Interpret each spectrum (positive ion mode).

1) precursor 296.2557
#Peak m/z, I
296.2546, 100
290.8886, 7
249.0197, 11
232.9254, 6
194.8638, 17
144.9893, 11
Tentative composition C16H35NNaO2+. This ion alone may not settle the call. Observed at 3.7 min.

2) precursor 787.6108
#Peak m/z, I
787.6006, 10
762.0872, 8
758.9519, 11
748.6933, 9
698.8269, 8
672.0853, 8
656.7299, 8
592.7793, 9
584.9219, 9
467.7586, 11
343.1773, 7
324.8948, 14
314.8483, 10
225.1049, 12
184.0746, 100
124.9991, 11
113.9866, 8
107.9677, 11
Tentative composition C44H85NO8P+. What was isolated is the M+1 isotope of that ion. Estimated probability 0.52. Observed at 4.3 min.

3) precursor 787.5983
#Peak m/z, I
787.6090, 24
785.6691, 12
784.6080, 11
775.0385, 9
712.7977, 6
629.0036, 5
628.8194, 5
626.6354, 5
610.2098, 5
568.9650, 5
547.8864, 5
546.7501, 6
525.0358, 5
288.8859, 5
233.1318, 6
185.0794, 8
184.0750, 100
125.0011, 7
Tentative composition C44H85NO8P+. What was isolated is the M+1 isotope of that ion. Estimated probability 0.71. Observed at 4.4 min.

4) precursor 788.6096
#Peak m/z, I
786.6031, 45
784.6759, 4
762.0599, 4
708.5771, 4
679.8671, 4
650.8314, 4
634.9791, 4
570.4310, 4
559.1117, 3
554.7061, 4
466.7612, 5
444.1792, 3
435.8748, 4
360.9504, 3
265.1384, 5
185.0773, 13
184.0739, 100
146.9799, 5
Tentative composition C44H85NO8P+. Likely class: Glycerophospholipids. What was isolated is the M+2 isotope of that ion. Estimated probability 0.86. Observed at 4.5 min.

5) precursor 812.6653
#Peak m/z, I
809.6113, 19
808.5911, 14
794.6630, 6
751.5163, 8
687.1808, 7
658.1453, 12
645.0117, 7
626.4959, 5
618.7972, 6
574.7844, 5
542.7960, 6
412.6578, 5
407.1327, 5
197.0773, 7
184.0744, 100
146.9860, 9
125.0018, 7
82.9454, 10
Ion C46H91N3O6P+, likely [M+NH4]+ of C46H87N2O6P; structure open. Estimated probability 0.75. Observed at 4.8 min.
Fragment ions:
  626.4959 C35H69N3O4P+

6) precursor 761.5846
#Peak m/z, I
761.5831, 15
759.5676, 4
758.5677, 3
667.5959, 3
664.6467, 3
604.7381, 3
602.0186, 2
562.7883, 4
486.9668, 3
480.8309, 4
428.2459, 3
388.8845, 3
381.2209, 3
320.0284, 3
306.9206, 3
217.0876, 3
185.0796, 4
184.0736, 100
Tentative composition C41H82N2O8P+. Observed at 4.8 min.

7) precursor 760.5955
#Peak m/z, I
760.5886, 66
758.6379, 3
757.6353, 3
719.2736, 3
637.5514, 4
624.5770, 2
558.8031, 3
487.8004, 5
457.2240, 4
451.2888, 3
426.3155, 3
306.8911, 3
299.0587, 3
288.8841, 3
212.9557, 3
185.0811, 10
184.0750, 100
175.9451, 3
Tentatively the lipid SM 36:3;O3 (C41H79N2O7P, [M+NH4]+). A better scan would help confirm this. Estimated probability 0.65. Observed at 5.0 min.
Fragment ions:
  760.5886 precursor
  184.0750 C12H10NO+

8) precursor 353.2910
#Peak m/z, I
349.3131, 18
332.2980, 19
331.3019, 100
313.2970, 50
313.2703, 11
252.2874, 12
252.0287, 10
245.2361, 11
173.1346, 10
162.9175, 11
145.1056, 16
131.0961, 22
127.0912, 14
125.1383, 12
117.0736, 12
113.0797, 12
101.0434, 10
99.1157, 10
Fragments with one fitting formula: 99.1157 C7H15+. Formula: undetermined. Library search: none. Observed at 5.3 min.

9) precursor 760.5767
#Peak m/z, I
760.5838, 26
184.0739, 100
Tentatively the lipid PC 34:1 (C42H82NO8P, [M+H]+). Estimated probability 0.69. Observed at 5.4 min.

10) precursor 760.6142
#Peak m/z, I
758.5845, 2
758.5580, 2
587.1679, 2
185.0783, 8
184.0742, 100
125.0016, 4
Likely the lipid PC O-35:1 (C43H86NO7P, [M+H]+). Estimated probability 0.90. Observed at 5.5 min.

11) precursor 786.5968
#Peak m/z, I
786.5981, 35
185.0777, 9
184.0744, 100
Composition C44H85NO8P+; not identified further. Likely class: Glycerophospholipids. A better scan would help confirm this. Estimated probability 0.91. Observed at 5.5 min.

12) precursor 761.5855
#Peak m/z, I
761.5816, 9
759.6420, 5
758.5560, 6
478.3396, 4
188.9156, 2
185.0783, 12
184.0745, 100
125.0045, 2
Tentative composition C41H82N2O8P+. Observed at 5.6 min.
Fragment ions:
  761.5816 precursor
  184.0745 C12H10NO+

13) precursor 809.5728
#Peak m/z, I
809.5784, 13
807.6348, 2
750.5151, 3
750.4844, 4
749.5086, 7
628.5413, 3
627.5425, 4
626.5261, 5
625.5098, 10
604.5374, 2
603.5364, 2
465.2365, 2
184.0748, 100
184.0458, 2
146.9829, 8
Tentative composition C45H82N2O8P+. A better scan would help confirm this. Estimated probability 0.70. Observed at 5.7 min.
Fragment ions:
  809.5784 precursor
  749.5086 C43H74O8P+ (loss of C2H8N2)
  184.0748 C12H10NO+
  146.9829 C4H4O4P+

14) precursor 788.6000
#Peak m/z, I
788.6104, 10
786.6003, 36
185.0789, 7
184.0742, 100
Tentative composition C44H85NO8P+. What was isolated is the M+2 isotope of that ion. Estimated probability 0.53. Observed at 5.8 min.

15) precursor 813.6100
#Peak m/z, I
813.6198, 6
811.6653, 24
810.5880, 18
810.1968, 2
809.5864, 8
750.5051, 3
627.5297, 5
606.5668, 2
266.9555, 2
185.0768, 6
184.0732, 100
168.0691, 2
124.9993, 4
Tentative composition C45H86N2O8P+. The call may need more than this one scan. Estimated probability 0.51. Observed at 5.9 min.

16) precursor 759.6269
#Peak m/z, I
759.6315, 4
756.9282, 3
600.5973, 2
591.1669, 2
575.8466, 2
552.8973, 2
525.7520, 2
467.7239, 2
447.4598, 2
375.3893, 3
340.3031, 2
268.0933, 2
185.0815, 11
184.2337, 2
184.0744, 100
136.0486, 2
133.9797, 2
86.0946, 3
Ion C43H88N2O6P+, likely [M+H]+ of C43H87N2O6P; structure open. Likely class: Sphingolipids. Estimated probability 0.89. Observed at 5.9 min.

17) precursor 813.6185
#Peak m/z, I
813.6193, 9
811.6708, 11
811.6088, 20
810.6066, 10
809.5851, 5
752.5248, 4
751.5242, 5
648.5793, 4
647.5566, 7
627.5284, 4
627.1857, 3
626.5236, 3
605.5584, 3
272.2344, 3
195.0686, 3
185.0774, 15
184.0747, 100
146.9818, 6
[M+H]+ of PC 38:3, C46H86NO8P. What was isolated is the M+1 isotope of that ion. Estimated probability 0.90. Observed at 6.0 min.

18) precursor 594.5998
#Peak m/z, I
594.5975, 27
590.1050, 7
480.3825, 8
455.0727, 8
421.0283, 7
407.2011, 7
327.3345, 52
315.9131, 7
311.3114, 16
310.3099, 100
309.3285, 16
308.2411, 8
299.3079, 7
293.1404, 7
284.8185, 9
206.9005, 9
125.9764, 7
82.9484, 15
Tentative composition C38H77N2O2+. What was isolated is the M+1 isotope of that ion. Estimated probability 0.71. Observed at 6.3 min.

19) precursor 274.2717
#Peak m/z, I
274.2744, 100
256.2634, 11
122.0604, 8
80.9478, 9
Tentative composition C16H36NO2+. A better scan would help confirm this. Observed at 6.9 min.

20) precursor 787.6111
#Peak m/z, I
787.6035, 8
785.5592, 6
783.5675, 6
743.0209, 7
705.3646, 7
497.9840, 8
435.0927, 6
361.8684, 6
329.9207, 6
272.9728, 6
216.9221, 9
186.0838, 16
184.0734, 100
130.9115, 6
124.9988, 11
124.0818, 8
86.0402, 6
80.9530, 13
Tentatively the lipid SM 42:6;O2 (C47H85N2O6P, [M+H-H2O]+). Estimated probability 0.67. Observed at 7.3 min.

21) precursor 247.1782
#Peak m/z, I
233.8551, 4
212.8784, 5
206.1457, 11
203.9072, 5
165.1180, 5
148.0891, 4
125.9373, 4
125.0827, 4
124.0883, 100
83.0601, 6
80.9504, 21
Formula candidates: C15H23N2O+ (score 0.22, explains 47%). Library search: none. Observed at 7.3 min.

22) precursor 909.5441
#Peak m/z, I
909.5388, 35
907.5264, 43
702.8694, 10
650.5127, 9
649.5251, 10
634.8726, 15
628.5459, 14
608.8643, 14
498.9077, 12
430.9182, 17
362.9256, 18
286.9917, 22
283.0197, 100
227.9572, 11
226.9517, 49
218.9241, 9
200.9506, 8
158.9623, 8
Likely the lipid PI O-38:5;O (C47H83O13P, [M+Na]+). Observed at 7.5 min.

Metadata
Organism or sample type: Homo sapiens
Instrument: maXis
Dataset: DrugMetabolism
Tags: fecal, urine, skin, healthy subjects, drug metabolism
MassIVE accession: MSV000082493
